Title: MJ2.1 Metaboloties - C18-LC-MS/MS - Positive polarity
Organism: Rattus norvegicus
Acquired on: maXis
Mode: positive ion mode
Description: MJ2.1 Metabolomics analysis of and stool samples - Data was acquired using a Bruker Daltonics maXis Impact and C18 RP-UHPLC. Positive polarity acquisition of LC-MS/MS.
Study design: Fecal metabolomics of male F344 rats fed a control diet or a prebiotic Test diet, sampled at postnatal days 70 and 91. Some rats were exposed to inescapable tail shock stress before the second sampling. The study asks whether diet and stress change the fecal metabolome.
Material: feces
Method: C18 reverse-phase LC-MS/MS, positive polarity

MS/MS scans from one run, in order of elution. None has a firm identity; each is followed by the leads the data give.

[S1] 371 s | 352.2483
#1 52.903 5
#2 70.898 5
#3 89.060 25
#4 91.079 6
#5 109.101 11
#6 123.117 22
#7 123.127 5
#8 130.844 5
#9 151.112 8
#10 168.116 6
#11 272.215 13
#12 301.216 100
Ion C20H34NO4+, likely [M+NH4]+ of C20H30O4; structure open.

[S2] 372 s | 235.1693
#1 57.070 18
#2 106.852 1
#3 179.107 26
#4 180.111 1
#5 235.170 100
[M+H]+ of C15H22O2; best candidate, uncertain: 3,5-Ditert-butyl-4-hydroxybenzaldehyde, CC(C)(C)c1cc(C=O)cc(C(C)(C)C)c1O. Confidence 0.56.
Peaks: 57.070: C4H9+; 179.107: C11H15O2+; 235.170: C15H23O2+ precursor
Ranked candidates for C15H22O2 [M+H]+: 3,5-Ditert-butyl-4-hydroxybenzaldehyde, CC(C)(C)c1cc(C=O)cc(C(C)(C)C)c1O 56%; 3,5-Di-tert-butylsalicylaldehyde, CC(C)(C)c1cc(C=O)c(O)c(C(C)(C)C)c1 19%; 3,5-Di-tert-butylbenzoic acid, CC(C)(C)c1cc(C(=O)O)cc(C(C)(C)C)c1 3%; other 22%

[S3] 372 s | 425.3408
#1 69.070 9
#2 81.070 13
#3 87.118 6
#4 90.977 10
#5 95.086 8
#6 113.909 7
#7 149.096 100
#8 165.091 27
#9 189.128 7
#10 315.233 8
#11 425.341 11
Ion C29H45O2+, likely [M+H]+ of C29H44O2; structure open. Class: Prenol lipids. Confidence 0.83.
Peaks: 69.070: C5H9+; 81.070: C6H9+; 95.086: C7H11+; 149.096: C10H13O+; 165.091: C10H13O2+; 189.128: C13H17O+; 315.233: C21H31O2+; 425.341: C29H45O2+ precursor
Ranked candidates for C29H44O2 [M+H]+: alpha-Tocotrienol, CC(C)=CCCC(C)=CCCC(C)=CCCC1(C)CCc2c(C)c(O)c(C)c(C)c2O1 50%; CC(=CCCC(C)=CCCC(C)=CCCC1(C)CCc2c(C)cc(C)c(C)c2O1)CO (in silico) 4%; other 46%

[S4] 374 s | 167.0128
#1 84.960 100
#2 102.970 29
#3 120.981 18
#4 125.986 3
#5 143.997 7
Reads as inorganic or metal-containing ion. Confidence 0.80.

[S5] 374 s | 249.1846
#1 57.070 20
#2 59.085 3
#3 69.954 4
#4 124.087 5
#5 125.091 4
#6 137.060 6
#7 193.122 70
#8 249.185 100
[M+H]+ of C16H24O2, probably 3',5'-Bis(tert-butyl)-4'-hydroxyacetophenone, CC(=O)c1cc(C(C)(C)C)c(O)c(C(C)(C)C)c1. Confidence 0.75.
Peaks: 57.070: C4H9+ from *C(C)(C)C; 59.085: C4H11+ from *C(C)(C)C; 137.060: C8H9O2+; 193.122: C12H17O2+ from *c1cc(C(C)=O)cc(C(C)(C)C)c1O; 249.185: C16H25O2+ precursor
Ranked candidates for C16H24O2 [M+H]+: 3',5'-Bis(tert-butyl)-4'-hydroxyacetophenone, CC(=O)c1cc(C(C)(C)C)c(O)c(C(C)(C)C)c1 75%; 1-(3,5-ditert-butyl-2-hydroxyphenyl)ethanone, CC(=O)c1cc(C(C)(C)C)cc(C(C)(C)C)c1O 3%; 7-tert-butyl-2,2,8-trimethyl-3,4-dihydrochromen-6-ol, Cc1c2c(cc(O)c1C(C)(C)C)CCC(C)(C)O2 3%; other 19%

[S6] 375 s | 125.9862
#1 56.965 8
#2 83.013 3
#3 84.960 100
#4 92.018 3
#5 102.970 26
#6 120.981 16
Probably not a sample metabolite as such: calcium adduct ion, CaC3H4NO2+. Confidence 0.65.

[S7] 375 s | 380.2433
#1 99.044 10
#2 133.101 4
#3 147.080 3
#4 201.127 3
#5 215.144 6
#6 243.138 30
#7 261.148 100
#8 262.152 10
Ion C21H34NO5+, likely [M+NH4]+ of C21H30O5; structure open. Confidence 0.88.
Peaks: 99.044: C5H7O2+; 215.144: C15H19O+; 261.148: C16H21O3+

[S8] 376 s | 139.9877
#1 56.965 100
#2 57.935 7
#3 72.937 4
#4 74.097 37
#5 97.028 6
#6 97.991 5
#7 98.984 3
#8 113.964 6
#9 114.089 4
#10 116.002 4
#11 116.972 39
Reads as inorganic or metal-containing ion. Confidence 0.80.

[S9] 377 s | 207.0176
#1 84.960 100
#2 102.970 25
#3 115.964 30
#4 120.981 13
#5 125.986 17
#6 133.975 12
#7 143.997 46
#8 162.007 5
Reads as inorganic or metal-containing ion. Confidence 0.80.

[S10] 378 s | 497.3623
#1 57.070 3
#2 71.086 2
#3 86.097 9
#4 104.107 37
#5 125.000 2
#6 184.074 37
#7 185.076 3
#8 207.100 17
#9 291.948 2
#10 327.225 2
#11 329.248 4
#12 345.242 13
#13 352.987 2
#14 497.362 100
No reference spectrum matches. Formula: undetermined. Fragments with one fitting formula: 104.107 C5H14NO+, 86.097 C5H12N+, 71.086 C5H11+, 57.070 C4H9+. Often a marker: 104.107 (choline); isomers are possible.

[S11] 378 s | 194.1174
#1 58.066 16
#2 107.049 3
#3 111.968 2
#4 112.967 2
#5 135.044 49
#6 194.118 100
[M]+ of C11H16NO2; best candidate, uncertain: (4-carboxyphenyl)methyl-trimethylazanium, C[N+](C)(C)Cc1ccc(C(=O)O)cc1. Confidence 0.58.
Peaks: 58.066: C3H8N+; 107.049: C7H7O+; 135.044: C8H7O2+; 194.118: C11H16NO2+ precursor
Ranked candidates for C11H16NO2 [M]+: (4-carboxyphenyl)methyl-trimethylazanium, C[N+](C)(C)Cc1ccc(C(=O)O)cc1 58%; (3-carboxyphenyl)methyl-trimethylazanium, C[N+](C)(C)Cc1cccc(C(=O)O)c1 6%; other 36%

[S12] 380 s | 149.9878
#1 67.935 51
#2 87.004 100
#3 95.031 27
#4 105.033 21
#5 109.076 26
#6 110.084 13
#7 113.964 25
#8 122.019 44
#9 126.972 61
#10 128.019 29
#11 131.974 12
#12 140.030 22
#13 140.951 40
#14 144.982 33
Reads as inorganic or metal-containing ion. This scan alone may not settle the call. Confidence 0.78.

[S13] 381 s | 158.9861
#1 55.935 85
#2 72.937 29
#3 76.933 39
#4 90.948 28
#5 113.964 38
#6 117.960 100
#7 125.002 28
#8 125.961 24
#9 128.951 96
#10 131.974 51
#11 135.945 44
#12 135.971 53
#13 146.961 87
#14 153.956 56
Reads as inorganic or metal-containing ion. Confidence 0.80.

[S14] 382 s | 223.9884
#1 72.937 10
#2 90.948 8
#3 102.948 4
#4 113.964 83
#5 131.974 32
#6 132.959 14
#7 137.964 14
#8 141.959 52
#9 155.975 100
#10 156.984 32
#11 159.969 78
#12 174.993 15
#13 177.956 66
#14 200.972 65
Reads as inorganic or metal-containing ion. Confidence 0.80.

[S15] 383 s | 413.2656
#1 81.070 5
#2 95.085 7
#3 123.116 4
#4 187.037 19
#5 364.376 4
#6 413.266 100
Ion formula probably C24H38NaO4+. This scan alone may not settle the call. Confidence 0.89.
Peaks: 81.070: C6H9+; 95.085: C7H11+; 123.116: C9H15+; 187.037: C9H8NaO3+; 413.266: C24H38NaO4+ precursor
Ranked candidates for C24H38O4 [M+Na]+: 3a,7k-chenodeoxy-cholic-acid, CC(CCC(=O)O)C1CCC2C3C(=O)CC4CC(O)CCC4(C)C3CCC12C 27%; 12-Ketolithocholic acid, CC(CCC(=O)O)C1CCC2C3CCC4CC(O)CCC4(C)C3CC(=O)C12C 5%; 12alpha-hydroxy-3-oxo-5beta-cholan-24-oate, CC(CCC(=O)O)C1CCC2C3CCC4CC(=O)CCC4(C)C3CC(O)C12C 3%; other 65%

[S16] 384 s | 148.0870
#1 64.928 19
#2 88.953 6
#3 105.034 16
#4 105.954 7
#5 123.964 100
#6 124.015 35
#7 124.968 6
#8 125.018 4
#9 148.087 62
Ion formula probably C8H10N3+. Another ion of the same compound would help confirm this. Some main peaks are unassigned, so the spectrum may be mixed.

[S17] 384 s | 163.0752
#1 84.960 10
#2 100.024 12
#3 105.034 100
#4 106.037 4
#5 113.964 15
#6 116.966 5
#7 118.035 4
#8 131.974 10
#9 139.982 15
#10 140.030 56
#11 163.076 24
The ion is C10H11O2+.

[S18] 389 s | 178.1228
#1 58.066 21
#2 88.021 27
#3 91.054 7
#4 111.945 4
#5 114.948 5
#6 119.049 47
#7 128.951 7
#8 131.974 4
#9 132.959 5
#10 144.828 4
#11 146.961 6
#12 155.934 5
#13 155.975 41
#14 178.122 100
The ion is C11H16NO+.

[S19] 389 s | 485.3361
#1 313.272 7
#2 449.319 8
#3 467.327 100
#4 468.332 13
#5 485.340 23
Ion C29H45N2O4+, likely [M+H]+ of C29H44N2O4; structure open. Confidence 0.71.
Peaks: 449.319: C29H41N2O2+; 467.327: C29H43N2O3+; 485.340: C29H45N2O4+ precursor

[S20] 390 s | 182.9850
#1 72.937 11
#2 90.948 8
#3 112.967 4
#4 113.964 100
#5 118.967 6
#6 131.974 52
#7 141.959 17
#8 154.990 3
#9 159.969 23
Reads as inorganic or metal-containing ion. Confidence 0.80.

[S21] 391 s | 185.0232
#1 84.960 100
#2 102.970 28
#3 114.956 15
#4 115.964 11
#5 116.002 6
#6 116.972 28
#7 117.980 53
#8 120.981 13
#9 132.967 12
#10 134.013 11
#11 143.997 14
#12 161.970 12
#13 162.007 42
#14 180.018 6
Reads as inorganic or metal-containing ion. Confidence 0.80.

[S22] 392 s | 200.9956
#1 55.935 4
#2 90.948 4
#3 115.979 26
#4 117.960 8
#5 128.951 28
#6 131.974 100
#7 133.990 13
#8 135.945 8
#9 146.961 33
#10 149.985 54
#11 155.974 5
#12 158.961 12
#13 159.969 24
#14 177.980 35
Reads as inorganic or metal-containing ion. Confidence 0.80.

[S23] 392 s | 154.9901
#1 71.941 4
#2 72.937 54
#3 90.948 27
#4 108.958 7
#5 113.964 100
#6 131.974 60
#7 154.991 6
Reads as inorganic or metal-containing ion. Confidence 0.80.

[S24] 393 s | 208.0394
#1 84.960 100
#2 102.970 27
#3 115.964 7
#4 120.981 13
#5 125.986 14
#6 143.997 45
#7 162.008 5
Probably not a sample metabolite as such: calcium adduct ion, CaC7H10N3O2+. Confidence 0.80.

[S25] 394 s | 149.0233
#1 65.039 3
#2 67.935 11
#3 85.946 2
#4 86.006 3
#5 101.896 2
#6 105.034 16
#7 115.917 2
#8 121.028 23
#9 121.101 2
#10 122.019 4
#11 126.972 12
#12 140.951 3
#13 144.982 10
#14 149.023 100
The ion is C8H5O3+. This scan alone may not settle the call.

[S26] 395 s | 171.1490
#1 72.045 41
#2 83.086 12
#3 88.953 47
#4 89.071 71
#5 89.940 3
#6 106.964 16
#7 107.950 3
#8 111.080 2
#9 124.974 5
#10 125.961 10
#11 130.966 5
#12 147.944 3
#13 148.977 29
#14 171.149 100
Ion C9H19N2O+, likely [M+H]+ of C9H18N2O; structure open. Confidence 0.86.
Peaks: 72.045: C3H6NO+; 83.086: C6H11+; 89.071: C3H9N2O+; 171.149: C9H19N2O+ precursor
Ranked candidates for C9H18N2O [M+H]+: 3-Cyclohexyl-1,1-dimethylurea, CN(C)C(=O)NC1CCCCC1 31%; 1-Cyclohexyl-3-ethylurea, CCNC(=O)NC1CCCCC1 4%; other 65%

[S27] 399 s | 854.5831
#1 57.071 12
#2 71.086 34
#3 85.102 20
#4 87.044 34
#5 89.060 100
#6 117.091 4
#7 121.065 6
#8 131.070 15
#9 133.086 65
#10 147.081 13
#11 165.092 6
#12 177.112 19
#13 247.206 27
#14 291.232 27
[M+NH4]+ of C43H80O15; a weak lead is CCCCCCCCCc1ccc(OCCOCCOCCOCCOCCOCCOCCOCCOCCOCCOCCOCCOCCOCCO)cc1 or something close to it. Confidence 0.52.
Peaks: 57.071: C4H9+; 71.086: C5H11+; 85.102: C6H13+; 87.044: C4H7O2+; 89.060: C4H9O2+; 121.065: C8H9O+; 131.070: C6H11O3+; 133.086: C6H13O3+; 147.081: C10H11O+; 165.092: C10H13O2+; 177.112: C8H17O4+; 247.206: C17H27O+; 291.232: C19H31O2+
Ranked candidates for C43H80O15 [M+NH4]+: CCCCCCCCCc1ccc(OCCOCCOCCOCCOCCOCCOCCOCCOCCOCCOCCOCCOCCOCCO)cc1 33%; CCC(C)CCC(CC)c1ccc(OCCOCCOCCOCCOCCOCCOCCOCCOCCOCCOCCOCCOCCOCCO)cc1 6%; CCCCCCC(C)(C)c1ccc(OCCOCCOCCOCCOCCOCCOCCOCCOCCOCCOCCOCCOCCOCCO)cc1 4%; other 57%

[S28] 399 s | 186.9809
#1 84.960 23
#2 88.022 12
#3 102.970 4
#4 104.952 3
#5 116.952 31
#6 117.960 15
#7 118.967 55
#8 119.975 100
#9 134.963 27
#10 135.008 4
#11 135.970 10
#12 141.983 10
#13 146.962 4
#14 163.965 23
Reads as inorganic or metal-containing ion. Confidence 0.80.

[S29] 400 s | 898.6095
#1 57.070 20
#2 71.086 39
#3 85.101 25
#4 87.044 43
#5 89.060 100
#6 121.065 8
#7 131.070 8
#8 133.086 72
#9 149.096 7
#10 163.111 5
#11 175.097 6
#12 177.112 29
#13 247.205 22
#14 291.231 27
[M+NH4]+ of C45H84O16; a weak lead is CCCCCCCCCc1ccc(OCCOCCOCCOCCOCCOCCOCCOCCOCCOCCOCCOCCOCCOCCOCCO)cc1 or something close to it. Confidence 0.52.
Peaks: 57.070: C4H9+; 71.086: C5H11+; 85.101: C6H13+; 87.044: C4H7O2+; 89.060: C4H9O2+; 121.065: C8H9O+; 131.070: C6H11O3+; 133.086: C6H13O3+; 149.096: C10H13O+; 175.097: C8H15O4+; 177.112: C8H17O4+; 247.205: C17H27O+; 291.231: C19H31O2+
Ranked candidates for C45H84O16 [M+NH4]+: CCCCCCCCCc1ccc(OCCOCCOCCOCCOCCOCCOCCOCCOCCOCCOCCOCCOCCOCCOCCO)cc1 39%; CCC(C)CCC(CC)c1ccc(OCCOCCOCCOCCOCCOCCOCCOCCOCCOCCOCCOCCOCCOCCOCCO)cc1 4%; other 57%
